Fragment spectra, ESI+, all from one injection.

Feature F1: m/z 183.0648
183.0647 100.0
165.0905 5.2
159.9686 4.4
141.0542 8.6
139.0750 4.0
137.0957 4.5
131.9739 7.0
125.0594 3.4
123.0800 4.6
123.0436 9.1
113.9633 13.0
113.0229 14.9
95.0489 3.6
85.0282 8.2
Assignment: C9H11O4+; most likely C9H10O4 as [M+H]+. No structure assigned. Retention 3.0 min.
Peaks:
85.0282 C4H5O2+
95.0489 C6H7O+
113.0229 C5H5O3+
123.0436 C7H7O2+
125.0594 C7H9O2+
139.0750 C8H11O2+
141.0542 C7H9O3+
183.0647 precursor

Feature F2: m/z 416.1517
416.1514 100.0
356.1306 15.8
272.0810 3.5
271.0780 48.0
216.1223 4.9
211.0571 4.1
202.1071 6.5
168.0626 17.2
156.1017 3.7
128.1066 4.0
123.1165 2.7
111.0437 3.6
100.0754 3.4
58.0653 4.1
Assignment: Best ion formula, uncertain: C16H27NNaO10+. Retention 3.0 min.
Peaks:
58.0653 C3H8N+
100.0754 C5H10NO+
111.0437 C6H7O2+
123.1165 C9H15+
128.1066 C7H14NO+
156.1017 C8H14NO2+
168.0626 C6H11NNaO3+
202.1071 C9H16NO4+
211.0571 C8H12NaO5+
216.1223 C10H18NO4+
271.0780 C10H16NaO7+
356.1306 C14H23NNaO8+
416.1514 precursor

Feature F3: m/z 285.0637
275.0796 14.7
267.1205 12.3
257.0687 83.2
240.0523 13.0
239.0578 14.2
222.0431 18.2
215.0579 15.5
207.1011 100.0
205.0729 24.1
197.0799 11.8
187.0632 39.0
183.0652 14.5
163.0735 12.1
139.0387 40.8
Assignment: Neutral losses: CO to 257.0687, CH2O2 to 239.0578. Fragments with one fitting formula: 139.0387 C7H7O3+. Formula: undetermined. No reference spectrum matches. Retention 2.9 min.

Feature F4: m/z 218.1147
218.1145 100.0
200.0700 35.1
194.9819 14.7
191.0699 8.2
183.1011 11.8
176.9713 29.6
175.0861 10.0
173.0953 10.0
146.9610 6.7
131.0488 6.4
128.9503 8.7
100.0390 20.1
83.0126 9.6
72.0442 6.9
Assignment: Composition C11H17NNaO2+; not identified further. This ion alone may not settle the call. Retention 3.0 min.

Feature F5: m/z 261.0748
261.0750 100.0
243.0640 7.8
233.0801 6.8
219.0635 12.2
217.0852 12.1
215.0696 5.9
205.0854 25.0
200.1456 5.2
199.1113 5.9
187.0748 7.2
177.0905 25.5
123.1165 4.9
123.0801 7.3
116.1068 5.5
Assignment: Neutral losses: H2O to 243.0640, C2H2O to 219.0635, CO2 to 217.0852, C2H2O3 to 187.0748. Fragments with one fitting formula: 123.0801 C8H11O+, 116.1068 C6H14NO+. Formula: undetermined. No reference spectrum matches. Retention 2.7 min.

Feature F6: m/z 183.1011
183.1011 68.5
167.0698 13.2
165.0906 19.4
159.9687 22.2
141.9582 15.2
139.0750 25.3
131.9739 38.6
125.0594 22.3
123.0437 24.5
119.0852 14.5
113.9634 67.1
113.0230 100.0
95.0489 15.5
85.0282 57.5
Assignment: C10H15O3+; most likely C10H14O3 as [M+H]+. No structure assigned. Retention 2.8 min.
Peaks:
85.0282 C4H5O2+
95.0489 C6H7O+
113.0230 C5H5O3+
119.0852 C9H11+
123.0437 C7H7O2+
125.0594 C7H9O2+
139.0750 C8H11O2+
165.0906 C10H13O2+
167.0698 C9H11O3+
183.1011 precursor

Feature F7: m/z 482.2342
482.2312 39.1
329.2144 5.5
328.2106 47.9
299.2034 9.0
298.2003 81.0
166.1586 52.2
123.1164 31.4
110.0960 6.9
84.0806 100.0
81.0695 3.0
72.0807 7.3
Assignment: C22H37NNaO9+; most likely C22H37NO9 as [M+Na]+. No structure assigned. This ion alone may not settle the call. Retention 3.0 min.
Peaks:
72.0807 C4H10N+
84.0806 C5H10N+
110.0960 C7H12N+
123.1164 C9H15+
166.1586 C11H20N+
298.2003 C16H28NO4+
328.2106 C17H30NO5+
482.2312 precursor

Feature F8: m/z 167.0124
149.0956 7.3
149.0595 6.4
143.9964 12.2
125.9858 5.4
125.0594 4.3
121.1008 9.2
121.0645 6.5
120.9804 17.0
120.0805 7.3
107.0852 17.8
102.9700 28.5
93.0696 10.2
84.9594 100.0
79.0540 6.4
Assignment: Reads as inorganic or metal-containing ion. Retention 3.0 min.

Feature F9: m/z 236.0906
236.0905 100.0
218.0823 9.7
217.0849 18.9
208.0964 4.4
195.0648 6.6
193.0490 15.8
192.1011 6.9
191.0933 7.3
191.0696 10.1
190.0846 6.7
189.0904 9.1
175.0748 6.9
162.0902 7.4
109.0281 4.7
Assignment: Composition C12H14NO4+; not identified further. Retention 2.9 min.
Peaks:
109.0281 C6H5O2+
162.0902 C10H12NO+
175.0748 C11H11O2+
191.0696 C11H11O3+
191.0933 C11H13NO2+•
192.1011 C11H14NO2+
193.0490 C10H9O4+
195.0648 C10H11O4+
208.0964 C11H14NO3+
236.0905 precursor

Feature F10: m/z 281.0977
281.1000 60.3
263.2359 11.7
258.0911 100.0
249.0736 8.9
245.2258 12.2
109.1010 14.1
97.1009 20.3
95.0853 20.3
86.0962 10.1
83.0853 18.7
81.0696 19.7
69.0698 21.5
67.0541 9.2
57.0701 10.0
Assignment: Fragments with one fitting formula: 109.1010 C8H13+, 97.1009 C7H13+, 95.0853 C7H11+, 83.0853 C6H11+, 81.0696 C6H9+, 69.0698 C5H9+, 67.0541 C5H7+, 57.0701 C4H9+. Formula: undetermined. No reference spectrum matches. Retention 2.9 min.

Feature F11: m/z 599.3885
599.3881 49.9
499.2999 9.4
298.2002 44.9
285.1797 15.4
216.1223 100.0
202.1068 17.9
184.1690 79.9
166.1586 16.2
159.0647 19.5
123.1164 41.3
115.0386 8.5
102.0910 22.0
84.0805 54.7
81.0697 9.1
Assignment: Best ion formula, uncertain: C31H55N2O9+. Retention 2.8 min.
Peaks:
81.0697 C6H9+
84.0805 C5H10N+
102.0910 C5H12NO+
115.0386 C5H7O3+
123.1164 C9H15+
159.0647 C7H11O4+
166.1586 C11H20N+
184.1690 C11H22NO+
202.1068 C9H16NO4+
216.1223 C10H18NO4+
285.1797 C14H25N2O4+
298.2002 C16H28NO4+
499.2999 C25H43N2O8+
599.3881 precursor

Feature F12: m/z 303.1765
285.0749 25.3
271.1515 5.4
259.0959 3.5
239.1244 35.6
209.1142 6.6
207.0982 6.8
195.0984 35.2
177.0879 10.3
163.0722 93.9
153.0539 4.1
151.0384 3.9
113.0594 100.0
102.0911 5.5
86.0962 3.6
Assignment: Best ion formula, uncertain: C11H23N6O4+. Retention 3.0 min.
Peaks:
102.0911 C5H12NO+
113.0594 C6H9O2+
163.0722 C6H7N6+
207.0982 C8H11N6O+
209.1142 C8H13N6O+
239.1244 C9H15N6O2+
271.1515 C10H19N6O3+

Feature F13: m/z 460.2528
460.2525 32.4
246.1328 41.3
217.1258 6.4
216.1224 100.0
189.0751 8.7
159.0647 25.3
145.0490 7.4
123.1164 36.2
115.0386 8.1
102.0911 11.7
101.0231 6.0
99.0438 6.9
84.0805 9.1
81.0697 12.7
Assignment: Best ion formula, uncertain: C22H38NO9+. Retention 3.0 min.
Peaks:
81.0697 C6H9+
84.0805 C5H10N+
99.0438 C5H7O2+
101.0231 C4H5O3+
102.0911 C5H12NO+
115.0386 C5H7O3+
123.1164 C9H15+
145.0490 C6H9O4+
159.0647 C7H11O4+
189.0751 C8H13O5+
216.1224 C10H18NO4+
246.1328 C11H20NO5+
460.2525 precursor

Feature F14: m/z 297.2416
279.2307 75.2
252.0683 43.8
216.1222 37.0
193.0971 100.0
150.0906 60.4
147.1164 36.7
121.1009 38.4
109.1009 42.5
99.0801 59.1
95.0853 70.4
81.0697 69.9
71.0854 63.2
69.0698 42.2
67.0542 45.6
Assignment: Composition C18H33O3+; not identified further. Retention 2.9 min.
Peaks:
67.0542 C5H7+
69.0698 C5H9+
71.0854 C5H11+
81.0697 C6H9+
95.0853 C7H11+
99.0801 C6H11O+
109.1009 C8H13+
147.1164 C11H15+
279.2307 C18H31O2+

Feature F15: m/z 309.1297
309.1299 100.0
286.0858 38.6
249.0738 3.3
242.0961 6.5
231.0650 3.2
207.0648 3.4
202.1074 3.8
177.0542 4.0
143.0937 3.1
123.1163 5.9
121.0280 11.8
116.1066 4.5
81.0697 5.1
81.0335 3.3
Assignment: Best ion formula, uncertain: C14H22NaO6+. This scan alone may not settle the call. Retention 3.0 min.

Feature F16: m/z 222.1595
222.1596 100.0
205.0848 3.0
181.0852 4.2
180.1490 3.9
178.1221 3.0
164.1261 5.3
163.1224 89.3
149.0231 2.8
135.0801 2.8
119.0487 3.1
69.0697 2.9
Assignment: Best ion formula, uncertain: C12H20N3O+. Retention 2.7 min.
Peaks:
163.1224 C10H15N2+
180.1490 C10H18N3+
222.1596 precursor

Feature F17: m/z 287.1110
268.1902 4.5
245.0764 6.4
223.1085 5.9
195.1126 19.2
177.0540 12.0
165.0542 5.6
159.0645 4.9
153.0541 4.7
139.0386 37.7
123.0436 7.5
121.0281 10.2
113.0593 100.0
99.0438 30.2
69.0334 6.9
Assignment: C13H19O7+; most likely C13H18O7 as [M+H]+. No structure assigned. Retention 2.8 min.
Peaks:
69.0334 C4H5O+
99.0438 C5H7O2+
113.0593 C6H9O2+
121.0281 C7H5O2+
123.0436 C7H7O2+
139.0386 C7H7O3+
153.0541 C8H9O3+
159.0645 C7H11O4+
165.0542 C9H9O3+
177.0540 C10H9O3+

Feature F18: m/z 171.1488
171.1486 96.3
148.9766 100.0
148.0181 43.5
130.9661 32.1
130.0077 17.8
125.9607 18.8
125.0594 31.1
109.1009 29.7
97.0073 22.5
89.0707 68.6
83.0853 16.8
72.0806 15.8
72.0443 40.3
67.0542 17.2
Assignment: C9H19N2O+; most likely C9H18N2O as [M+H]+. No structure assigned. Retention 2.9 min.

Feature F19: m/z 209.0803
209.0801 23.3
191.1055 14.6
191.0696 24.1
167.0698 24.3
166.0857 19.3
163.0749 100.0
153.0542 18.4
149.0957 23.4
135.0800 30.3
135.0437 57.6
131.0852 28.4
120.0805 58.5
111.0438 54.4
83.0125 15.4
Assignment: Neutral losses: H2O to 191.0696, C2H2O to 167.0698, CH2O2 to 163.0749, C2H2O3 to 135.0800. Fragments with one fitting formula: 153.0542 C8H9O3+, 149.0957 C10H13O+, 135.0800 C9H11O+, 131.0852 C10H11+, 111.0438 C6H7O2+, 83.0125 C4H3O2+. Formula: undetermined. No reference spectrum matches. Retention 3.0 min.

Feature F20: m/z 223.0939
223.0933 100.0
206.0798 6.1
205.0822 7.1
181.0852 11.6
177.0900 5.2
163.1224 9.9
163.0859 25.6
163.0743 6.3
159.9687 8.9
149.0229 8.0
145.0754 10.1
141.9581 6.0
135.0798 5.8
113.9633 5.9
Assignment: Best ion formula, uncertain: C10H16NaO4+. This scan alone may not settle the call. Retention 2.8 min.

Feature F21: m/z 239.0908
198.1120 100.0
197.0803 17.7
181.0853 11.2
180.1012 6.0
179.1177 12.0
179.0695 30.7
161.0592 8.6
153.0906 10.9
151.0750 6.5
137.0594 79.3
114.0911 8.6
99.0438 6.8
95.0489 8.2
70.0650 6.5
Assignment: C12H15O5+; most likely C12H14O5 as [M+H]+. No structure assigned. Retention 2.7 min.
Peaks:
95.0489 C6H7O+
99.0438 C5H7O2+
137.0594 C8H9O2+
151.0750 C9H11O2+
153.0906 C9H13O2+
161.0592 C10H9O2+
179.0695 C10H11O3+
181.0853 C10H13O3+
197.0803 C10H13O4+

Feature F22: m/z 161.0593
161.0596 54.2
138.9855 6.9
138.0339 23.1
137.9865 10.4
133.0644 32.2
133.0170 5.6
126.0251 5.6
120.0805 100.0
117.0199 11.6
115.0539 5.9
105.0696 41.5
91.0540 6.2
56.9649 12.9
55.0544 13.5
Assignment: Neutral losses: CO to 133.0644. Fragments with one fitting formula: 115.0539 C9H7+, 105.0696 C8H9+, 91.0540 C7H7+, 55.0544 C4H7+. Formula: undetermined. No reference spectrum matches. Retention 2.9 min.

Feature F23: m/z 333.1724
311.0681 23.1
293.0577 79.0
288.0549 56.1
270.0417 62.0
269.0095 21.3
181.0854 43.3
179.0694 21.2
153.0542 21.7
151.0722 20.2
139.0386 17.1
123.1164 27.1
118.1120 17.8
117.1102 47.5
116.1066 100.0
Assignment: Fragments with one fitting formula: 123.1164 C9H15+, 116.1066 C6H14NO+. Formula: undetermined. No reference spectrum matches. Retention 2.8 min.

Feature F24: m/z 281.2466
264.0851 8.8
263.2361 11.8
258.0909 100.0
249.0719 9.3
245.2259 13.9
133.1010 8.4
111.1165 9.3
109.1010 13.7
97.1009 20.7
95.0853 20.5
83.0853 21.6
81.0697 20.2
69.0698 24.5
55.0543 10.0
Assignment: Composition C18H33O2+; not identified further. Retention 2.9 min.
Peaks:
55.0543 C4H7+
69.0698 C5H9+
81.0697 C6H9+
83.0853 C6H11+
95.0853 C7H11+
97.1009 C7H13+
109.1010 C8H13+
111.1165 C8H15+
133.1010 C10H13+
245.2259 C18H29+
263.2361 C18H31O+

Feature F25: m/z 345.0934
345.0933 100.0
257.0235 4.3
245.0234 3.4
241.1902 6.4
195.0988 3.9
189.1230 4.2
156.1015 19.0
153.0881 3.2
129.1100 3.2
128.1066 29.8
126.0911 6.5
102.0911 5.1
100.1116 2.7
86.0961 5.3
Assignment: Fragments with one fitting formula: 156.1015 C8H14NO2+, 128.1066 C7H14NO+, 126.0911 C7H12NO+, 102.0911 C5H12NO+, 100.1116 C6H14N+, 86.0961 C5H12N+. Possible markers: 86.0961 (leucine or isoleucine immonium). Formula: undetermined. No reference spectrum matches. Retention 3.0 min.

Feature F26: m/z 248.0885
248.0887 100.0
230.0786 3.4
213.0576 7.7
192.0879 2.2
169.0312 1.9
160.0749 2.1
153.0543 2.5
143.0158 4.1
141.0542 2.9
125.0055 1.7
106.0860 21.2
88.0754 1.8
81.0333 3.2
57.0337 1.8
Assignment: Best ion formula, uncertain: C11H15NNaO4+. Retention 2.7 min.
Peaks:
57.0337 C3H5O+
81.0333 C5H5O+
88.0754 C4H10NO+
106.0860 C4H12NO2+
141.0542 C7H9O3+
153.0543 C8H9O3+
160.0749 C10H10NO+
230.0786 C11H13NNaO3+
248.0887 precursor
Possible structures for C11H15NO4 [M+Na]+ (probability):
Etilevodopa, CCOC(=O)C(N)Cc1ccc(O)c(O)c1 0.35
something else 0.65

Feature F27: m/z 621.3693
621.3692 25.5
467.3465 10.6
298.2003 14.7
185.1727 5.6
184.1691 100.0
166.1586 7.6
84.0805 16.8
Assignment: Fragments with one fitting formula: 166.1586 C11H20N+, 84.0805 C5H10N+. Possible markers: 84.0805 (lysine or pipecolate immonium). Formula: undetermined. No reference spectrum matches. Retention 2.8 min.

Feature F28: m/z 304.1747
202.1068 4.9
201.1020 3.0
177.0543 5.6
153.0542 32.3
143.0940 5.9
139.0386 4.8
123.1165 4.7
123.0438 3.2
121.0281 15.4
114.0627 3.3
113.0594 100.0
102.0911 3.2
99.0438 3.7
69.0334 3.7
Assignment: [M+NH4]+ of C14H22O6; best candidate, uncertain: C=C(C)C(=O)OCCOCCOCCOC(=O)C(=C)C. Retention 2.9 min.
Peaks:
113.0594 C6H9O2+
121.0281 C7H5O2+
123.1165 C9H15+
139.0386 C7H7O3+
153.0542 C8H9O3+
202.1068 C9H16NO4+
Possible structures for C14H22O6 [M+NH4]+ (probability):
C=C(C)C(=O)OCCOCCOCCOC(=O)C(=C)C 0.52
8-[2-(2-methylprop-2-enoyloxy)ethoxy]-8-oxooctanoic acid, C=C(C)C(=O)OCCOC(=O)CCCCCCC(=O)O 0.03
C=C(C)C(=O)OC(C)OCCOC(C)OC(=O)C(=C)C 0.03
something else 0.42

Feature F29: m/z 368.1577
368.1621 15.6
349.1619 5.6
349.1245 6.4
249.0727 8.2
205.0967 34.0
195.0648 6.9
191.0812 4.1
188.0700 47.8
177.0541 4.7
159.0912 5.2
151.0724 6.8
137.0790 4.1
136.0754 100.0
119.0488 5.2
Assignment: Likely YW dipeptide, NC(Cc1ccc(O)cc1)C(=O)NC(Cc1c[nH]c2ccccc12)C(=O)O or a close isomer (C20H21N3O4, [M+H]+). Retention 2.9 min.
Peaks:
119.0488 C8H7O+
136.0754 C8H10NO+
159.0912 C10H11N2+
177.0541 C10H9O3+
188.0700 C11H10NO2+
191.0812 C10H11N2O2+
195.0648 C10H11O4+
205.0967 C11H13N2O2+
368.1621 precursor
Possible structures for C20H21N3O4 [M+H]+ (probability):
YW dipeptide, NC(Cc1ccc(O)cc1)C(=O)NC(Cc1c[nH]c2ccccc12)C(=O)O 0.73
something else 0.27

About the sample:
Source: Alternaria
Mass spectrometer: Q Exactive
Study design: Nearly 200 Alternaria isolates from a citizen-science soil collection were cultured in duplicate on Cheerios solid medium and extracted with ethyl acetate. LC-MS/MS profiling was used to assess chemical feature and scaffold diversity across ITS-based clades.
Extract: ethyl acetate
Material: fungal culture extract
Method: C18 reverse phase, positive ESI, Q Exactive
Time: 3 weeks
Dataset: Chemical and Genetic Fungal Diversity
MassIVE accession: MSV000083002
